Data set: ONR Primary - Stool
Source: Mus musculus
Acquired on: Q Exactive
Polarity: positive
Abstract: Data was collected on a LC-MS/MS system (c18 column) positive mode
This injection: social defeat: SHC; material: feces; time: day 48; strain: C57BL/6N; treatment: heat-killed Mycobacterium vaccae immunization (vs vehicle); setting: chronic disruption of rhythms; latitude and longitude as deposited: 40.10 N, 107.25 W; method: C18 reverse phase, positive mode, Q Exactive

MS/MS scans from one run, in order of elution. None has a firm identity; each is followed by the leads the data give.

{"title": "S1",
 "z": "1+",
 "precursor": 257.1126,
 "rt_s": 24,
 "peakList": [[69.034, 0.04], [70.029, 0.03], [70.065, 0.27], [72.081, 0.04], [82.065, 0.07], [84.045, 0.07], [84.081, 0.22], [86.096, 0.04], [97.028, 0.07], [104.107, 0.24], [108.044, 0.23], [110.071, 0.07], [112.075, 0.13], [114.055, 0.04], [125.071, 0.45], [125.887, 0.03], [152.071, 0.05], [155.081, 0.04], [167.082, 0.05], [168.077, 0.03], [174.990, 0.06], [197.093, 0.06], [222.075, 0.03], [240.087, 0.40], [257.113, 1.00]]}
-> [M+H]+ of C11H16N2O5; best candidate, uncertain: 1-(beta-Ribofuranosyl)-1,4-dihydronicotinamide, NC(=O)C1=CN(C2OC(CO)C(O)C2O)C=CC1. Confidence 0.55.
Peaks: 69.034: C4H5O+; 70.029: C3H4NO+; 70.065: C4H8N+; 72.081: C4H10N+; 82.065: C5H8N+; 84.045: C4H6NO+; 84.081: C5H10N+; 86.096: C5H12N+; 97.028: C5H5O2+; 104.107: C5H14NO+; 108.044: C6H6NO+; 112.075: C6H10NO+; 114.055: C5H8NO2+; 125.071: C6H9N2O+; 152.071: C8H10NO2+; 155.081: C7H11N2O2+; 167.082: C8H11N2O2+ loss of C3H6O3; 197.093: C9H13N2O3+ loss of C2H4O2; 222.075: C11H12NO4+ loss of H2O + NH3; 240.087: C11H14NO5+ loss of NH3; 257.113: C11H17N2O5+ precursor
Chance of each structure for C11H16N2O5 [M+H]+: 1-(beta-Ribofuranosyl)-1,4-dihydronicotinamide, NC(=O)C1=CN(C2OC(CO)C(O)C2O)C=CC1, p=55%; O=C(NC1OC(CO)C(O)C1O)C1C=NC=CC1, p=10%; none of these, p=35%

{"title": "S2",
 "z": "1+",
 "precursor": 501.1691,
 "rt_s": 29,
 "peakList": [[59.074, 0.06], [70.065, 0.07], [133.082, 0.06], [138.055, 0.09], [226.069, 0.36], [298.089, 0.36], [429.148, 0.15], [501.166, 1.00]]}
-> [M+Na]+ of C19H30N2O12; best candidate, uncertain: (NAG)(anNAM)-None, CC(=O)NC1C(OC2C3COC(O3)C(NC(C)=O)C2OC(C)C(=O)O)OC(CO)C(O)C1O. Confidence 0.55.
Peaks: 70.065: C4H8N+; 138.055: C7H8NO2+; 226.069: C8H13NNaO5+; 298.089: C11H17NNaO7+; 429.148: C16H26N2NaO10+ loss of C3H4O2; 501.166: C19H30N2NaO12+ precursor
Chance of each structure for C19H30N2O12 [M+Na]+: (NAG)(anNAM)-None, CC(=O)NC1C(OC2C3COC(O3)C(NC(C)=O)C2OC(C)C(=O)O)OC(CO)C(O)C1O, p=55%; none of these, p=45%

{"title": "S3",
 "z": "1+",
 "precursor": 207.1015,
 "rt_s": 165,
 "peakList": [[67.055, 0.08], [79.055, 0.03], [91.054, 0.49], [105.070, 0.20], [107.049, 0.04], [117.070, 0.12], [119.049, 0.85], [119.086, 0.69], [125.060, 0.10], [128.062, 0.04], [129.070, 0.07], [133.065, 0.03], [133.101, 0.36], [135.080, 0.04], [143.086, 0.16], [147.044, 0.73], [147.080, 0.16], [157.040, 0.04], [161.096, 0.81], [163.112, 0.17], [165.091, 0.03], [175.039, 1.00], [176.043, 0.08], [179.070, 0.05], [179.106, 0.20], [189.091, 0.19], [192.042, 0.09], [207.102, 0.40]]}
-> The ion is C12H15O3+. Confidence 0.99.
Peaks: 67.055: C5H7+; 91.054: C7H7+; 105.070: C8H9+; 117.070: C9H9+ loss of C3H6O3; 119.049: C8H7O+ loss of C4H8O2; 119.086: C9H11+ loss of C3H4O3; 125.060: C7H9O2+ loss of C5H6O; 129.070: C10H9+ loss of C2H6O3; 133.101: C10H13+ loss of C2H2O3; 135.080: C9H11O+ loss of C3H4O2; 143.086: C11H11+ loss of CH2O2 + H2O; 147.044: C9H7O2+ loss of C3H8O; 147.080: C10H11O+ loss of C2H4O2; 161.096: C11H13O+ loss of CH2O2; 163.112: C11H15O+ loss of CO2; 179.070: C10H11O3+ loss of C2H4; 179.106: C11H15O2+ loss of CO; 189.091: C12H13O2+ loss of H2O; 207.102: C12H15O3+ precursor

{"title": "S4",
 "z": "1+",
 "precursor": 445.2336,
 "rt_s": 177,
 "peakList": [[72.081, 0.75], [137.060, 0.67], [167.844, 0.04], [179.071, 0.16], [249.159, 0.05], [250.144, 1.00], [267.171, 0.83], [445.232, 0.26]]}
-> [M+H]+ of C24H32N2O6; best candidate, uncertain: JBIR-94, COc1cc(CCC(=O)NCCCCNC(=O)CCc2ccc(O)c(OC)c2)ccc1O. Likely class: Phenols. Confidence 0.70.
Peaks: 72.081: C4H10N+; 137.060: C8H9O2+; 179.071: C10H11O3+; 249.159: C14H21N2O2+; 250.144: C14H20NO3+; 267.171: C14H23N2O3+; 445.232: C24H33N2O6+ precursor
Chance of each structure for C24H32N2O6 [M+H]+: JBIR-94, COc1cc(CCC(=O)NCCCCNC(=O)CCc2ccc(O)c(OC)c2)ccc1O, p=70%; none of these, p=30%

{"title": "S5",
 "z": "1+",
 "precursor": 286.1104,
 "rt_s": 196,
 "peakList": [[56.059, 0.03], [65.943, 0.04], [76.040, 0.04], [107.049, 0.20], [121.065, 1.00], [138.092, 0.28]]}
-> Likely formula C13H19NO4S ([M+H]+, ion C13H20NO4S+). Confidence 0.73.
Peaks: 76.040: C2H6NO2+; 107.049: C7H7O+; 121.065: C8H9O+; 138.092: C8H12NO+

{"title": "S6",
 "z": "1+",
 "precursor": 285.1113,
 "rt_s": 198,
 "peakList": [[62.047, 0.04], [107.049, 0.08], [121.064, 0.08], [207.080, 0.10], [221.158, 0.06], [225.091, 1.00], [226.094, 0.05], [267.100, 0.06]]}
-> Likely formula C17H16O4 ([M+H]+, ion C17H17O4+). Confidence 0.86.
Peaks: 107.049: C7H7O+; 121.064: C8H9O+; 207.080: C15H11O+ loss of C2H6O3; 225.091: C15H13O2+ loss of C2H4O2

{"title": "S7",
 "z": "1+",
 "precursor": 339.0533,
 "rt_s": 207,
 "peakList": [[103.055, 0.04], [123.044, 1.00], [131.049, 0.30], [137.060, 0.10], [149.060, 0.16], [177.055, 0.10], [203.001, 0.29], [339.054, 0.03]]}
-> Likely formula C15H14O7S ([M+H]+, ion C15H15O7S+). Confidence 0.75.
Peaks: 123.044: C7H7O2+; 131.049: C9H7O+; 137.060: C8H9O2+; 149.060: C9H9O2+; 177.055: C10H9O3+; 203.001: C7H7O5S+; 339.054: C15H15O7S+ precursor
Chance of each structure for C15H14O7S [M+H]+: O=S(=O)(O)Oc1cc(C2CCc3ccc(O)cc3O2)ccc1O (in silico), p=5%; O=S(=O)(O)Oc1cccc(C2Oc3cc(O)ccc3CC2O)c1, p=5%; O=S(=O)(O)Oc1ccc2c(c1)OC(c1ccc(O)c(O)c1)CC2 (in silico), p=4%; none of these, p=86%

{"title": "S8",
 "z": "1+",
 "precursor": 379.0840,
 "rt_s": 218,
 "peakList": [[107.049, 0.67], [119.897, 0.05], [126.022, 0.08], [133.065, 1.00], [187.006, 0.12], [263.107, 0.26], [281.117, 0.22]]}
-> Tentatively Enterolactone 3''-sulfate, O=C1OCC(Cc2cccc(OS(=O)(=O)O)c2)C1Cc1cccc(O)c1 or a related isomer (C18H18O7S, [M+H]+). Confidence 0.52.
Peaks: 107.049: C7H7O+; 133.065: C9H9O+; 187.006: C7H7O4S+; 281.117: C18H17O3+ loss of H2O4S
Chance of each structure for C18H18O7S [M+H]+: Enterolactone 3'-sulfate, O=C1OCC(Cc2cccc(O)c2)C1Cc1cccc(OS(=O)(=O)O)c1, p=30%; Enterolactone 3''-sulfate, O=C1OCC(Cc2cccc(OS(=O)(=O)O)c2)C1Cc1cccc(O)c1, p=22%; none of these, p=48%

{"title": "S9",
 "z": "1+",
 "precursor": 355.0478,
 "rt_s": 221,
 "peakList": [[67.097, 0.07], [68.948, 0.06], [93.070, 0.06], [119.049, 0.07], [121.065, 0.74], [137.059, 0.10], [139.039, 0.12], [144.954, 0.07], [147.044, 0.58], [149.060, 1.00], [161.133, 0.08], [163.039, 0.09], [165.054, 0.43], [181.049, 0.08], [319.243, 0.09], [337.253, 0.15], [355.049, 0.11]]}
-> Formula candidates: C15H15O8S+ (74% of fragment height); C18H12ClN2O4+ (74% of fragment height). The first would be C15H14O8S as [M+H]+. Under C15H15O8S+: assigned ions: 181.049 C9H9O4+, 165.054 C9H9O3+, 163.039 C9H7O3+, 149.060 C9H9O2+, 147.044 C9H7O2+, 139.039 C7H7O3+, 137.059 C8H9O2+, 121.065 C8H9O+, 119.049 C8H7O+, 93.070 C7H9+. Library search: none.

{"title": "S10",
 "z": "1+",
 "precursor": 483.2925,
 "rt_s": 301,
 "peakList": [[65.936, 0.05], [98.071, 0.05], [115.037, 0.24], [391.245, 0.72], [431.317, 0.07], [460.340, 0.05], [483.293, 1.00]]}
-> Small ions: 98.071 C4H8N3+. Formula candidates: C24H44NaO8+ (59% of fragment height); C22H39N6O6+ (69% of fragment height). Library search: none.

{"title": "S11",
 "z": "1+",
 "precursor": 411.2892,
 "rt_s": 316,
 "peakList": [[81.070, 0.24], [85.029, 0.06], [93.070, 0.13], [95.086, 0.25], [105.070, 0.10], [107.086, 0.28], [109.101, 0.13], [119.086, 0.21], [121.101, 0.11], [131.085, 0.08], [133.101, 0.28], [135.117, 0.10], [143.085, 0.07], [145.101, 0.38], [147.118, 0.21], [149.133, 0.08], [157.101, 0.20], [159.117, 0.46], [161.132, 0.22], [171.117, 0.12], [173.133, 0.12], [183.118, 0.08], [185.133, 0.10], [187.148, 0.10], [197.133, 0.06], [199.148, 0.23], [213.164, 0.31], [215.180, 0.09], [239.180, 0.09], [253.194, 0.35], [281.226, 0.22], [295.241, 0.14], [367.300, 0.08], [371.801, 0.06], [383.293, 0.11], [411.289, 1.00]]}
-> Ion formula probably C27H39O3+. Confidence 0.74.
Peaks: 81.070: C6H9+; 85.029: C4H5O2+; 93.070: C7H9+; 95.086: C7H11+; 105.070: C8H9+; 107.086: C8H11+; 109.101: C8H13+; 119.086: C9H11+; 121.101: C9H13+; 131.085: C10H11+; 133.101: C10H13+; 135.117: C10H15+; 143.085: C11H11+; 145.101: C11H13+; 147.118: C11H15+; 149.133: C11H17+; 157.101: C12H13+; 159.117: C12H15+; 161.132: C12H17+; 171.117: C13H15+; 173.133: C13H17+; 183.118: C14H15+; 185.133: C14H17+; 187.148: C14H19+; 197.133: C15H17+; 199.148: C15H19+; 213.164: C16H21+; 215.180: C16H23+; 239.180: C18H23+; 253.194: C19H25+; 281.226: C21H29+; 295.241: C22H31+; 367.300: C26H39O+ loss of CO2; 411.289: C27H39O3+ precursor

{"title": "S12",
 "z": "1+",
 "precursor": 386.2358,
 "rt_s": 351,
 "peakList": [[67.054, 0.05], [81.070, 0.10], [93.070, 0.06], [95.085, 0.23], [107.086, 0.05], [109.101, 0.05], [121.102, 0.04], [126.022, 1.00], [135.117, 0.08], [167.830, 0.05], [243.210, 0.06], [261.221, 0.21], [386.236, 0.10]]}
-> Tentatively the lipid FA 18:3 amide of taurine (C20H35NO4S, [M+H]+). Confidence 0.78.
Peaks: 67.054: C5H7+; 81.070: C6H9+; 93.070: C7H9+; 95.085: C7H11+; 107.086: C8H11+; 109.101: C8H13+; 121.102: C9H13+; 126.022: C2H8NO3S+; 135.117: C10H15+; 261.221: C18H29O+; 386.236: C20H36NO4S+ precursor

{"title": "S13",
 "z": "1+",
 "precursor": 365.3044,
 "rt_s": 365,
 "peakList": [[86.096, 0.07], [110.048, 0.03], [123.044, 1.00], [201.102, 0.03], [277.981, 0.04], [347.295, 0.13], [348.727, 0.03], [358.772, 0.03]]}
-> Ion formula probably C23H41O3+. Confidence 0.84.
Peaks: 123.044: C7H7O2+; 347.295: C23H39O2+ loss of H2O

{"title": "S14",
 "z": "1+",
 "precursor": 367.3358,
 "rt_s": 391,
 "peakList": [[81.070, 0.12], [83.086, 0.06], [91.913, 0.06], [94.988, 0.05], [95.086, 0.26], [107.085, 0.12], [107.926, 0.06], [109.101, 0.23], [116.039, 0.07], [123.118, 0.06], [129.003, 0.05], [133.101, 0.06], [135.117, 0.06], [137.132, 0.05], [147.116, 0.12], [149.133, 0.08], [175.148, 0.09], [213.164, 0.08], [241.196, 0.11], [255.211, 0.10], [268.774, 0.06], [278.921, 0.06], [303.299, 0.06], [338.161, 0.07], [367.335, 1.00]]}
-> Ion formula probably C27H43+. Confidence 0.77.
Peaks: 81.070: C6H9+; 83.086: C6H11+; 95.086: C7H11+; 107.085: C8H11+; 109.101: C8H13+; 123.118: C9H15+; 133.101: C10H13+; 135.117: C10H15+; 137.132: C10H17+; 147.116: C11H15+; 149.133: C11H17+; 175.148: C13H19+; 213.164: C16H21+; 241.196: C18H25+; 255.211: C19H27+; 367.335: C27H43+ precursor
